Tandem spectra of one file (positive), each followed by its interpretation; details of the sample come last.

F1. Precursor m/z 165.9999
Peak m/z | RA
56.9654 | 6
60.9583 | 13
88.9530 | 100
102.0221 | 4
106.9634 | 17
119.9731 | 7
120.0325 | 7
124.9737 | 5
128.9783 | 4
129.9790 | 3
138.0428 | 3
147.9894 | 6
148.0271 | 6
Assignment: Reads as inorganic or metal-containing ion. Confidence 0.80. Elutes at 91 s.

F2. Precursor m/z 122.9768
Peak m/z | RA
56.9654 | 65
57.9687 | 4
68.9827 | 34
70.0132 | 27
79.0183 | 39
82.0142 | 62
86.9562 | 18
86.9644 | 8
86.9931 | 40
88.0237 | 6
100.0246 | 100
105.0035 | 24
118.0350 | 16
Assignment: Mass differences fit 2 H2O to 86.9562. Elutes at 90 s.

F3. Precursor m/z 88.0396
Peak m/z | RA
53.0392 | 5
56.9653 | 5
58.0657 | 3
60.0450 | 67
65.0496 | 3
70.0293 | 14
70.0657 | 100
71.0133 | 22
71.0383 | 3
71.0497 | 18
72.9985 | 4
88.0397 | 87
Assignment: Likely formula C3H5NO2 ([M+H]+, ion C3H6NO2+). Elutes at 115 s.

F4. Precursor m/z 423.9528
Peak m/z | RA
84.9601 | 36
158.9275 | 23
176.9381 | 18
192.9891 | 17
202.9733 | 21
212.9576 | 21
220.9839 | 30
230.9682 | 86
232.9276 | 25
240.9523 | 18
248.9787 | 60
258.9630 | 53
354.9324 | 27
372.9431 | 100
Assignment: Reads as inorganic or metal-containing ion. Confidence 0.80. Elutes at 90 s.

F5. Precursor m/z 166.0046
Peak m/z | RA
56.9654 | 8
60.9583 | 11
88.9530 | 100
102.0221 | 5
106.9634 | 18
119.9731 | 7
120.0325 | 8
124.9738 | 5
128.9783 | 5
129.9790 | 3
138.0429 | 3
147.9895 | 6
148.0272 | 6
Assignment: Reads as inorganic or metal-containing ion. Confidence 0.80. Elutes at 100 s.

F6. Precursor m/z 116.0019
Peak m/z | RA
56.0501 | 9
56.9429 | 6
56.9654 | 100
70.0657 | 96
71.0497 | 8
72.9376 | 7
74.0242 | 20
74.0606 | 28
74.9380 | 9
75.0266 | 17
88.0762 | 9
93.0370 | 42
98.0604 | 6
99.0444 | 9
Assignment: No annotation. Elutes at 24 s.

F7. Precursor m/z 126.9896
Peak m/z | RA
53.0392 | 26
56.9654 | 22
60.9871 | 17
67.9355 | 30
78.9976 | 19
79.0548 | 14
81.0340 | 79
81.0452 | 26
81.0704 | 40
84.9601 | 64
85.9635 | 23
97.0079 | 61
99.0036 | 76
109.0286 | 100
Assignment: Unassigned. Elutes at 2 s.

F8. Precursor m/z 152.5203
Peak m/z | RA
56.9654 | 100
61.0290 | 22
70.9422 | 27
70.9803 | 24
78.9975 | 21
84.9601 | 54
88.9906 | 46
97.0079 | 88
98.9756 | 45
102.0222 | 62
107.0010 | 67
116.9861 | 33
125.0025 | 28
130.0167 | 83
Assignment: No annotation. Elutes at 169 s.

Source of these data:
Organism or sample type: Arabidopsis thaliana
Acquired on: Q Exactive
Sample metadata: setting: ambient light; method: C18 reverse phase, positive ESI, Q Exactive; treatment: wounding; time: 1 h after wounding; extract: methanol-water (1:1); genotype: wild type (Col); material: leaves
Project: Athaliana WT mutant 0-6h positive mode
MassIVE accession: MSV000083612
